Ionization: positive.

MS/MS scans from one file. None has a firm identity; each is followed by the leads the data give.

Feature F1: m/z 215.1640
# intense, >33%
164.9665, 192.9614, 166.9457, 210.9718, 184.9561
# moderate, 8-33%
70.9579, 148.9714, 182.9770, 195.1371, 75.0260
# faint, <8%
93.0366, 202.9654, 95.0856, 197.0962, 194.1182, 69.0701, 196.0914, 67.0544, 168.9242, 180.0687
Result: Tentative composition C12H23O3+. The call may need more than this one scan. Much of the strong signal is not assigned to this ion.

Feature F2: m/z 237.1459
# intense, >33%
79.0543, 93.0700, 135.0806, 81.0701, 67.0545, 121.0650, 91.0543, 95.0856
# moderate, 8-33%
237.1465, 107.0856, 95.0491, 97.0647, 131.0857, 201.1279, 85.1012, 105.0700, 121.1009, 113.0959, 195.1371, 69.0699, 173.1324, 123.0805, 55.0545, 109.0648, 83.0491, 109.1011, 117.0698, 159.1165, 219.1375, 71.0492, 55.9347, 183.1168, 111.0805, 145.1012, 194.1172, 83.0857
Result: Tentative composition C12H22NaO3+. The call may need more than this one scan.
Assigned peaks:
- 55.0545 C4H7+
- 67.0545 C5H7+
- 69.0699 C5H9+
- 71.0492 C4H7O+
- 79.0543 C6H7+
- 81.0701 C6H9+
- 83.0491 C5H7O+
- 83.0857 C6H11+
- 85.1012 C6H13+
- 91.0543 C7H7+
- 93.0700 C7H9+
- 95.0491 C6H7O+
- 95.0856 C7H11+
- 97.0647 C6H9O+
- 105.0700 C8H9+
- 107.0856 C8H11+
- 109.0648 C7H9O+
- 109.1011 C8H13+
- 111.0805 C7H11O+
- 113.0959 C7H13O+
- 117.0698 C9H9+
- 121.0650 C8H9O+
- 121.1009 C9H13+
- 123.0805 C8H11O+
- 131.0857 C10H11+
- 135.0806 C9H11O+
- 145.1012 C11H13+ loss of CH9NaO3
- 159.1165 C12H15+ loss of H7NaO3
- 195.1371 C12H19O2+ loss of H3NaO
- 237.1465 C12H22NaO3+ (precursor)

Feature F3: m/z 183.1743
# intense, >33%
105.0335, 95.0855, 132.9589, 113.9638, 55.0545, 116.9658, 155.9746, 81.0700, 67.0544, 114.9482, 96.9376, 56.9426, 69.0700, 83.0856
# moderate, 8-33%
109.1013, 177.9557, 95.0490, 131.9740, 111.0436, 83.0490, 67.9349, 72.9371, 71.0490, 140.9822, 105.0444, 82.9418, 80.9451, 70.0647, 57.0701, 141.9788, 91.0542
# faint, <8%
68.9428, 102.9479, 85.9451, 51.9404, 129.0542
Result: Low-mass fragments fit 109.1013 C8H13+, 95.0855 C7H11+, 83.0856 C6H11+, 83.0490 C5H7O+, 81.0700 C6H9+, 71.0490 C4H7O+, 69.0700 C5H9+, 67.0544 C5H7+, 57.0701 C4H9+, 55.0545 C4H7+. Formula: undetermined. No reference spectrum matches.

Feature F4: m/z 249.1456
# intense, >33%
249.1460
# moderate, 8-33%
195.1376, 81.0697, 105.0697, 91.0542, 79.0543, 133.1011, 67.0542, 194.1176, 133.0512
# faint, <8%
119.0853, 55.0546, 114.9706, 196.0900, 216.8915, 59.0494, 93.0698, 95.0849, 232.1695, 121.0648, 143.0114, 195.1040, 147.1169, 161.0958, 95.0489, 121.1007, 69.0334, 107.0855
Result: Low-mass fragments fit 121.1007 C9H13+, 107.0855 C8H11+, 95.0849 C7H11+, 93.0698 C7H9+, 81.0697 C6H9+, 79.0543 C6H7+, 69.0334 C4H5O+, 67.0542 C5H7+, 59.0494 C3H7O+, 55.0546 C4H7+. Formula: undetermined. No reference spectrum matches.

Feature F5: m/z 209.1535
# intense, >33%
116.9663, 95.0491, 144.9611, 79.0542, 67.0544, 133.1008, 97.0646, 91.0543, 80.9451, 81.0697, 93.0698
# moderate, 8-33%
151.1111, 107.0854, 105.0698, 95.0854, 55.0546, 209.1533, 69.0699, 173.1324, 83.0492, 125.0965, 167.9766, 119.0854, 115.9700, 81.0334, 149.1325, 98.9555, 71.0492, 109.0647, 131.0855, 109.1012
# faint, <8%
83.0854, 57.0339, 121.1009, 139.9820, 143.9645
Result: Composition C13H21O2+; not identified further.
Assigned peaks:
- 55.0546 C4H7+
- 57.0339 C3H5O+
- 67.0544 C5H7+
- 69.0699 C5H9+
- 71.0492 C4H7O+
- 79.0542 C6H7+
- 81.0334 C5H5O+
- 81.0697 C6H9+
- 83.0492 C5H7O+
- 83.0854 C6H11+
- 91.0543 C7H7+
- 93.0698 C7H9+
- 95.0491 C6H7O+
- 95.0854 C7H11+
- 97.0646 C6H9O+
- 105.0698 C8H9+
- 107.0854 C8H11+
- 109.0647 C7H9O+
- 109.1012 C8H13+
- 119.0854 C9H11+ loss of C4H10O2
- 121.1009 C9H13+ loss of C4H8O2
- 125.0965 C8H13O+ loss of C5H8O
- 131.0855 C10H11+ loss of C3H10O2
- 133.1008 C10H13+ loss of C3H8O2
- 149.1325 C11H17+ loss of C2H4O2
- 151.1111 C10H15O+ loss of C3H6O
- 173.1324 C13H17+ loss of 2 H2O
- 209.1533 C13H21O2+ (precursor)

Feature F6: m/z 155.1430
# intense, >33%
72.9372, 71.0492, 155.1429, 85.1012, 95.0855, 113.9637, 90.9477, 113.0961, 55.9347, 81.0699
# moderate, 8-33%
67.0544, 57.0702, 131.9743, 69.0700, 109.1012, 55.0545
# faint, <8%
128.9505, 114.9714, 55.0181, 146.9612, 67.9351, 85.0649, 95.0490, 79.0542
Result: C10H19O+; most likely C10H18O as [M+H]+. No structure assigned.
Assigned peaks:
- 55.0181 C3H3O+
- 55.0545 C4H7+
- 57.0702 C4H9+ loss of C6H10O
- 67.0544 C5H7+ loss of C5H12O
- 69.0700 C5H9+ loss of C5H10O
- 71.0492 C4H7O+ loss of C6H12
- 81.0699 C6H9+ loss of C4H10O
- 85.0649 C5H9O+ loss of C5H10
- 85.1012 C6H13+ loss of C4H6O
- 95.0855 C7H11+ loss of C3H8O
- 109.1012 C8H13+ loss of C2H6O
- 113.0961 C7H13O+ loss of C3H6
- 155.1429 C10H19O+ (precursor)

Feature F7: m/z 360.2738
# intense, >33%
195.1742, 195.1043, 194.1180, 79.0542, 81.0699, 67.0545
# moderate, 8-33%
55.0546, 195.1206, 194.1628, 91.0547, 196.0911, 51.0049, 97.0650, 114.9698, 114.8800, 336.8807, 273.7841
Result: Tentative composition C19H38NO5+.
Assigned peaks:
- 55.0546 C4H7+
- 67.0545 C5H7+
- 79.0542 C6H7+
- 81.0699 C6H9+
- 91.0547 C7H7+
- 97.0650 C6H9O+
- 194.1180 C11H16NO2+
- 195.1742 C13H23O+

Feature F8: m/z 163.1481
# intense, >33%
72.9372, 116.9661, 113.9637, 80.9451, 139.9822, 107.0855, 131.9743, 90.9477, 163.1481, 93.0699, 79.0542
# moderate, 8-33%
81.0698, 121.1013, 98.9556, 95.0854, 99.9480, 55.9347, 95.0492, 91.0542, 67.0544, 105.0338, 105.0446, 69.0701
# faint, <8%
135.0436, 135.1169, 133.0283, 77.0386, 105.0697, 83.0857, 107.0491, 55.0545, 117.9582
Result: Tentative composition C12H19+. The call may need more than this one scan. Much of the strong signal is not assigned to this ion.

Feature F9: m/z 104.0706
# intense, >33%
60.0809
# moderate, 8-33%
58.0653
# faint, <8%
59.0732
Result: C4H10NO2+; most likely C4H9NO2 as [M+H]+. No structure assigned.
Assigned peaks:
- 58.0653 C3H8N+ loss of CH2O2
- 60.0809 C3H10N+ loss of CO2

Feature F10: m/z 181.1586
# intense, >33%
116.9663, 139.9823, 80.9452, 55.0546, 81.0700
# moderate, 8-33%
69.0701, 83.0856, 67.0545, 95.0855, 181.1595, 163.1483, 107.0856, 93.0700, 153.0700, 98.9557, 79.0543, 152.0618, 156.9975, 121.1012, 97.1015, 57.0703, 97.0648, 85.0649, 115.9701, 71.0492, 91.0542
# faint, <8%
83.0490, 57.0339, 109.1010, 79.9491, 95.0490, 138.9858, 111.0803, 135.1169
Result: Composition C12H21O+; not identified further.

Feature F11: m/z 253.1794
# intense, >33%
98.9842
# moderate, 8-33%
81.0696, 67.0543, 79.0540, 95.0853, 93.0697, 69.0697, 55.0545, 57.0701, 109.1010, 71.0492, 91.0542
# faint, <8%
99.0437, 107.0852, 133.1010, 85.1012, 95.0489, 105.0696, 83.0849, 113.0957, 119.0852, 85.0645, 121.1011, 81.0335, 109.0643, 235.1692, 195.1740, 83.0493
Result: Composition C15H25O3+; not identified further.
Assigned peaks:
- 55.0545 C4H7+
- 57.0701 C4H9+
- 67.0543 C5H7+
- 69.0697 C5H9+
- 71.0492 C4H7O+
- 79.0540 C6H7+
- 81.0696 C6H9+
- 83.0849 C6H11+
- 85.0645 C5H9O+
- 85.1012 C6H13+
- 91.0542 C7H7+
- 93.0697 C7H9+
- 95.0489 C6H7O+
- 95.0853 C7H11+
- 99.0437 C5H7O2+
- 105.0696 C8H9+
- 107.0852 C8H11+
- 109.1010 C8H13+
- 113.0957 C7H13O+
- 119.0852 C9H11+
- 121.1011 C9H13+
- 133.1010 C10H13+

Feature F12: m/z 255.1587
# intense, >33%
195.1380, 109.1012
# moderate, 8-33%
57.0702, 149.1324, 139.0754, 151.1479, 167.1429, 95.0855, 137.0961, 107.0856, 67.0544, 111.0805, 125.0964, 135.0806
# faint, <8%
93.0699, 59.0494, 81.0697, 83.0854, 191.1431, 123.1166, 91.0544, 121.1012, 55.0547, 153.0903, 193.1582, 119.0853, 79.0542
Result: C14H23O4+; most likely C14H22O4 as [M+H]+. No structure assigned.
Assigned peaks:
- 55.0547 C4H7+
- 57.0702 C4H9+
- 59.0494 C3H7O+
- 67.0544 C5H7+
- 81.0697 C6H9+
- 83.0854 C6H11+
- 91.0544 C7H7+
- 93.0699 C7H9+
- 95.0855 C7H11+
- 107.0856 C8H11+
- 109.1012 C8H13+
- 111.0805 C7H11O+
- 121.1012 C9H13+
- 123.1166 C9H15+
- 125.0964 C8H13O+
- 135.0806 C9H11O+
- 137.0961 C9H13O+
- 139.0754 C8H11O2+
- 149.1324 C11H17+
- 151.1479 C11H19+
- 153.0903 C9H13O2+
- 167.1429 C11H19O+ loss of C3H4O3
- 191.1431 C13H19O+ loss of CH2O2 + H2O
- 193.1582 C13H21O+ loss of CH2O3
- 195.1380 C12H19O2+ loss of C2H4O2

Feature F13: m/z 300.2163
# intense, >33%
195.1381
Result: Tentative composition C16H30NO4+.
Assigned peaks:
- 195.1381 C12H19O2+

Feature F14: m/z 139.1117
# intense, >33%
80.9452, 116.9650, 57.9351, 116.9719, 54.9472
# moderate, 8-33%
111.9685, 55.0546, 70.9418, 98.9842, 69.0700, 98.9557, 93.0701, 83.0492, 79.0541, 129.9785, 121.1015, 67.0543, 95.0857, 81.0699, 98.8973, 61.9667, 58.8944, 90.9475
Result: Likely inorganic or metal-containing ion.

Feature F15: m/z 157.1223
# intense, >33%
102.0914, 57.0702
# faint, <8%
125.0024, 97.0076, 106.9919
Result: Tentative composition C9H17O2+. Much of the strong signal is not assigned to this ion.

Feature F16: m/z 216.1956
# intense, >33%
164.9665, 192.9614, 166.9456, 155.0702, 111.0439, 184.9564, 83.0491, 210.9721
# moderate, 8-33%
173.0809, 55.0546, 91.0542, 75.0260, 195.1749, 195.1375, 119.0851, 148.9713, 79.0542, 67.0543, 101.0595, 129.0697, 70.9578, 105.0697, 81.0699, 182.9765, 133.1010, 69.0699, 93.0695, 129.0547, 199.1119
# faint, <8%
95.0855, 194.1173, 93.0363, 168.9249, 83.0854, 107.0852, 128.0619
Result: C12H26NO2+; most likely C12H22O2 as [M+NH4]+. No structure assigned. Much of the strong signal is not assigned to this ion.
